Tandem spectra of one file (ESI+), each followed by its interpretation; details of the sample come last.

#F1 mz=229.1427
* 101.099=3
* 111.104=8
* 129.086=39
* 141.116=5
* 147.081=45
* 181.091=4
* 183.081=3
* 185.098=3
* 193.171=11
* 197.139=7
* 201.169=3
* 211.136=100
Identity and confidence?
Likely formula C12H20O4 ([M+H]+, ion C12H21O4+). Some main peaks are unassigned, so the spectrum may be mixed. RT 9.7 min.

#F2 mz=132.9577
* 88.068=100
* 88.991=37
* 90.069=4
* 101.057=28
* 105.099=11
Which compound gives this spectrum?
Likely inorganic or metal-containing ion. A better scan would help confirm this. RT 9.8 min.

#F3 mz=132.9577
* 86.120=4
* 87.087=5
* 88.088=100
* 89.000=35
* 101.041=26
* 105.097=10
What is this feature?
Likely inorganic or metal-containing ion. A better scan would help confirm this. RT 9.7 min.

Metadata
Organism or sample type: Homo sapiens
Acquired on: LTQ Orbitrap Velos (Thermo Scientific)
Preparation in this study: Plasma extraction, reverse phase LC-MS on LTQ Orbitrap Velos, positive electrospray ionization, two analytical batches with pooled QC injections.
Material: maternal plasma
Dataset: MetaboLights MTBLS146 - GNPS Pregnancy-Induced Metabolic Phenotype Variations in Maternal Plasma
Tags: Homo sapiens
